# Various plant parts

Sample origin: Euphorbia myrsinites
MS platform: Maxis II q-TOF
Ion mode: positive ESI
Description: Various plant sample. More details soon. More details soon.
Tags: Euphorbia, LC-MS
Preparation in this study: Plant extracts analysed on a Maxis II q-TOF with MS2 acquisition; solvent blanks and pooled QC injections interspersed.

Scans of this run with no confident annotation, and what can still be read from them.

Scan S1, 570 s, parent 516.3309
(500.3137 2), (499.3028 9) [C30H43O6+], (331.1884 3), (314.1840 11), (313.1796 100) [C20H25O3+], (295.1701 11), (285.1835 4), (277.1572 2), (267.1714 4), (251.1451 2)
Call: Ion formula probably C30H46NO6+. (p = 0.78)

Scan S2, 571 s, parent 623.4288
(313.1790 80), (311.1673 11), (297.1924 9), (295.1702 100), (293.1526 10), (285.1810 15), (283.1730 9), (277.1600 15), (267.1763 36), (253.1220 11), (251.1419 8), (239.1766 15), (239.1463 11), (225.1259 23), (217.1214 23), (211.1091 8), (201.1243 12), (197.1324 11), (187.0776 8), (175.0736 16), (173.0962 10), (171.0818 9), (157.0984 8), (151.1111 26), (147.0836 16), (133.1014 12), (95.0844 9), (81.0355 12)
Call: Fragments with one fitting formula: 95.0844 C7H11+.

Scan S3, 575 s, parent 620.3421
(529.2781 12) [C30H41O8+], (469.2539 8) [C28H37O6+], (455.2384 5) [C27H35O6+], (441.2294 11), (381.2028 38) [C24H29O4+], (367.1901 18) [C23H27O4+], (313.1797 20) [C20H25O3+], (311.1648 31) [C23H21N+•], (295.1660 8), (294.1595 9), (293.1519 100) [C20H21O2+], (283.1683 18) [C19H23O2+], (281.1546 10), (275.1419 14) [C20H19O+], (267.1800 7) [C12H27O6+], (266.1578 7) [C11H24NO6+], (265.1587 38) [C19H21O+], (263.1452 36), (251.1392 18), (247.1488 9), (237.1572 5), (235.1478 13) [C18H19+], (223.1503 13), (223.1129 5), (221.1335 11), (211.1134 7), (179.1064 5) [C11H15O2+], (173.0946 6) [C12H13O+]
Call: Ion formula C33H50NO10+; adduct and structure open. A better scan would help confirm this. (p = 0.93)

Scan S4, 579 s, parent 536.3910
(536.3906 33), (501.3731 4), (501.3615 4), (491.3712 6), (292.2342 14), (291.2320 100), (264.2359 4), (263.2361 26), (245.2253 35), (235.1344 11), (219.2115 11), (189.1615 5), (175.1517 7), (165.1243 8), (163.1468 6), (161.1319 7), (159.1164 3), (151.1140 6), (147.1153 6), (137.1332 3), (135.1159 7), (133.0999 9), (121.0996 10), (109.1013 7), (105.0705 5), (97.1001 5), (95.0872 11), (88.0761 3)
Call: Fragments with one fitting formula: 163.1468 C12H19+, 147.1153 C11H15+, 135.1159 C10H15+, 109.1013 C8H13+.

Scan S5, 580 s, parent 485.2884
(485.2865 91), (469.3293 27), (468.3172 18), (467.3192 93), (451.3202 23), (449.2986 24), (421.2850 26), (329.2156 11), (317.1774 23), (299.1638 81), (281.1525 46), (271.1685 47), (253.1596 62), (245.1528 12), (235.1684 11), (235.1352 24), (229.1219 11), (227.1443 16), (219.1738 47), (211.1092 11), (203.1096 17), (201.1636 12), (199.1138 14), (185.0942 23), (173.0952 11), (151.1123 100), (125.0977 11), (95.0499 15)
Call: Likely formula C29H40O6 ([M+H]+, ion C29H41O6+).

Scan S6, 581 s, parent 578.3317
(561.3738 3), (502.2924 9), (501.2849 47) [C29H41O7+], (473.2502 5) [C27H37O7+], (441.2693 4), (413.2321 6) [C25H33O5+], (353.2122 12), (325.1789 7) [C21H25O3+], (323.1993 13) [C22H27O2+], (295.1680 3), (283.1696 11) [C19H23O2+], (266.1639 5), (265.1580 37) [C19H21O+], (253.1591 14) [C18H21O+], (249.1627 3), (247.1474 9) [C19H19+], (237.1638 6) [C18H21+], (236.1498 9), (235.1478 100) [C18H19+], (223.1454 10), (221.1329 4), (207.1196 4), (195.1156 4) [C15H15+], (193.0994 3), (181.1022 3), (165.1297 6), (147.1149 4), (121.1018 3)
Call: Ion formula probably C31H48NO9+. (p = 0.63)

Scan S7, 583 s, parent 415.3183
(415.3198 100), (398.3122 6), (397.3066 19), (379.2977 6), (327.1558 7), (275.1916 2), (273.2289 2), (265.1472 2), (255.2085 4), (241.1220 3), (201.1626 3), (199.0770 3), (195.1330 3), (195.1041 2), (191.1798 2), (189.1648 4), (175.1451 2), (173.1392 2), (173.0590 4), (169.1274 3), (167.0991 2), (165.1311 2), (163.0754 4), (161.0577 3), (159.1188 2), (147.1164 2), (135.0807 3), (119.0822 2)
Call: Ion formula probably C27H43O3+.

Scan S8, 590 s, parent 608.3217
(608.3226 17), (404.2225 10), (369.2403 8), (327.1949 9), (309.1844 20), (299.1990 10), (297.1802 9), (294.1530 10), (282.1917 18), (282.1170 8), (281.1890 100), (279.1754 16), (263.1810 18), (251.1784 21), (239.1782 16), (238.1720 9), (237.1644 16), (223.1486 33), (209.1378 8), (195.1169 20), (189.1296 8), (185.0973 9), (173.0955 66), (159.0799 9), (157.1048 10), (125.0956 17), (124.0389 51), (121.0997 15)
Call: Fragments with one fitting formula: 125.0956 C8H13O+, 124.0389 C6H6NO2+. Formula candidates: C30H51NNaO8S+ (95% of fragment height).

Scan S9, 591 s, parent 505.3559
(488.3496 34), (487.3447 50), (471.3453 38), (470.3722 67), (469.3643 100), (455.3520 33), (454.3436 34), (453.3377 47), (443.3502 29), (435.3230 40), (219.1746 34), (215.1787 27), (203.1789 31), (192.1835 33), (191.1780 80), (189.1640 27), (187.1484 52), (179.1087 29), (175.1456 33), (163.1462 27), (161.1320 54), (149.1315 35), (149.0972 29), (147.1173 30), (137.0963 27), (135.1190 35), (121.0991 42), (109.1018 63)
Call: Mass differences fit H2O to 487.3447. Fragments with one fitting formula: 137.0963 C9H13O+.

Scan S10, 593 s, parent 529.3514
(529.3511 100) [C32H49O6+ (precursor)], (495.3523 20), (469.3275 12) [C30H45O4+], (413.2673 57) [C26H37O4+], (345.1700 39) [C20H25O5+], (327.1562 24) [C20H23O4+], (315.1930 8) [C20H27O3+], (299.1612 9) [C19H23O3+], (293.1556 10), (263.1649 71), (235.1280 12), (203.1422 55) [C14H19O+], (185.1319 24) [C14H17+], (175.1482 20) [C13H19+], (173.1314 11) [C13H17+], (168.0654 8), (161.1320 18), (159.1207 15), (157.1009 10) [C12H13+], (151.1112 11) [C10H15O+], (149.1305 17), (147.1154 8) [C11H15+], (145.0990 8), (135.1180 8), (133.0980 9), (121.0999 24), (119.0869 13), (109.0992 12)
Call: Ion formula probably C32H49O6+. (p = 0.65)

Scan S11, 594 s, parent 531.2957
(531.3005 24), (471.2727 12) [C28H39O6+], (471.2666 12), (355.1906 17) [C22H27O4+], (346.1735 22), (345.1693 45) [C20H25O5+], (328.1634 13) [C20H24O4+•], (327.1948 20) [C21H27O3+], (327.1581 22) [C20H23O4+], (313.1773 31) [C20H25O3+], (299.1639 16) [C19H23O3+], (297.1827 17) [C20H25O2+], (296.1701 15), (295.1680 100) [C20H23O2+], (281.1559 10), (277.1567 17) [C20H21O+], (269.1891 13) [C19H25O+], (267.1732 67) [C19H23O+], (265.1573 25) [C19H21O+], (264.1641 10), (257.1509 11) [C17H21O2+], (253.1575 26) [C18H21O+], (237.1627 32) [C18H21+], (225.1590 10), (225.1266 10) [C16H17O+], (209.1333 10), (195.1131 12), (133.1006 27)
Call: Ion formula probably C30H43O8+. (p = 0.87)

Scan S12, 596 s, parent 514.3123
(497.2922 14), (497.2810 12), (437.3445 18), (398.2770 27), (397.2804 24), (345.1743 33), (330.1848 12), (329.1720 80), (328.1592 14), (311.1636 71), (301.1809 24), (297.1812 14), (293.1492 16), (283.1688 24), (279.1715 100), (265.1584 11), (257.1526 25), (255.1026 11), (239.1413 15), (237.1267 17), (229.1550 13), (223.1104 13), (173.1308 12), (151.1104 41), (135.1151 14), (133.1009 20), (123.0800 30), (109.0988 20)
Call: Not annotated.

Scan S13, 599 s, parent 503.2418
(503.2427 5) [C31H35O6+ (precursor)], (487.3332 3), (485.3568 3), (469.3313 6), (451.3172 3), (415.1895 17) [C27H27O4+], (381.2064 20) [C24H29O4+], (311.1637 11) [C20H23O3+], (294.1587 12), (293.2041 3), (293.1526 100) [C20H21O2+], (283.1730 4), (275.1419 8) [C20H19O+], (265.1591 23), (263.1427 19) [C19H19O+], (251.1426 12) [C18H19O+], (247.1477 12) [C19H19+], (237.1602 3), (235.1460 7) [C18H19+], (233.1336 3), (225.1241 3), (223.1483 13) [C17H19+], (221.1313 6) [C17H17+], (181.1013 3), (173.0943 4) [C12H13O+], (131.0846 3), (109.1015 4), (105.0328 18) [C7H5O+]
Call: Ion formula probably C31H35O6+. (p = 0.85)

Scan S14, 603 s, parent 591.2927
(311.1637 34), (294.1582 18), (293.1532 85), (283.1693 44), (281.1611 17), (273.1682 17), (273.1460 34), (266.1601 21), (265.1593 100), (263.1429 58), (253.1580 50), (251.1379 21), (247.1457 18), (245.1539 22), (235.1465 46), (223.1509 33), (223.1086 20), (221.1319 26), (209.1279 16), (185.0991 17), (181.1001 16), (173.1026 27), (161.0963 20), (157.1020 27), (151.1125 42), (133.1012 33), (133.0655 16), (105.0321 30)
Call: Not annotated.

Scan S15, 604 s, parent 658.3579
(445.2513 21), (431.2379 17), (427.2463 30) [C26H35O5+], (413.2368 25) [C18H37O10+], (385.2365 45) [C24H33O4+], (371.2203 35) [C23H31O4+], (367.2264 35) [C24H31O3+], (357.2050 20) [C22H29O4+], (353.2091 20) [C23H29O3+], (339.1912 30), (315.1957 24) [C20H27O3+], (309.1808 18), (297.1842 97) [C20H25O2+], (295.1708 69), (293.1575 18) [C13H25O7+], (279.1734 100) [C20H23O+], (277.1582 19) [C20H21O+], (269.1920 21), (267.1729 41) [C19H23O+], (265.1603 17), (255.1764 16), (251.1783 41) [C19H23+], (249.1621 35) [C19H21+], (237.1631 30) [C18H21+], (237.1302 25), (209.1312 21) [C16H17+], (189.1301 16), (161.0959 24) [C11H13O+]
Call: Ion formula probably C36H52NO10+. (p = 0.54)

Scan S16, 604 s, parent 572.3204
(572.3234 13) [C32H46NO8+ (precursor)], (555.2958 24) [C32H43O8+], (503.3686 11), (337.2781 7), (327.1612 32), (314.1850 9), (313.1754 11), (309.1497 43) [C23H19N+•], (299.1602 15), (297.1836 14) [C20H25O2+], (285.1137 6), (283.1650 6), (281.1522 23) [C19H21O2+], (280.1775 9), (279.1727 60) [C20H23O+], (241.1446 37) [C16H19NO+•], (152.1147 11), (151.1113 100) [C10H15O+], (147.1176 7), (133.1047 20), (121.0268 10), (109.0628 7), (105.0698 8) [C8H9+], (95.0863 6), (95.0510 12), (93.0683 6), (81.0712 9), (81.0352 8)
Call: Ion formula probably C32H46NO8+. (p = 0.57)

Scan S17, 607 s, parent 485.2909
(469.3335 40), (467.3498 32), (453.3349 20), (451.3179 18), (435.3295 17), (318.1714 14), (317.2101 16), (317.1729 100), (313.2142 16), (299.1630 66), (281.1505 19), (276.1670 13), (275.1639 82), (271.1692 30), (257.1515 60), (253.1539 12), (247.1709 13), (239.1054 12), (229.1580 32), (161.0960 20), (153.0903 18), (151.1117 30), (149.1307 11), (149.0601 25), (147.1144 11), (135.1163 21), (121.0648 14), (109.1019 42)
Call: Fragments with one fitting formula: 151.1117 C10H15O+, 135.1163 C10H15+, 121.0648 C8H9O+. Formula candidates: C29H41O6+ (64% of fragment height).

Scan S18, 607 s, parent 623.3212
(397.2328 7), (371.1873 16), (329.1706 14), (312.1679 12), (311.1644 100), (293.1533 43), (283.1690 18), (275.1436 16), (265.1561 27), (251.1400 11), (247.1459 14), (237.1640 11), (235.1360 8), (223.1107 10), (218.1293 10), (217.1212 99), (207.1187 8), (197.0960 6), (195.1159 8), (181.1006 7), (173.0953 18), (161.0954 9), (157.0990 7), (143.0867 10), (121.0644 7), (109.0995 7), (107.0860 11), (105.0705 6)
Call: Fragments with one fitting formula: 121.0644 C8H9O+.

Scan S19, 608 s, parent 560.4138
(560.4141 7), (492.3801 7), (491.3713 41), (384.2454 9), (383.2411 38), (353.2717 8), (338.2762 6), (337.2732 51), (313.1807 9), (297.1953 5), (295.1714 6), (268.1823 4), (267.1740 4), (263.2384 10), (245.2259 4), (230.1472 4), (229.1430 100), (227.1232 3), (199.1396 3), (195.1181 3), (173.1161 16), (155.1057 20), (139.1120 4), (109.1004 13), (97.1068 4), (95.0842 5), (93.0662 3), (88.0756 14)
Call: Fragments with one fitting formula: 109.1004 C8H13+, 88.0756 C4H10NO+.
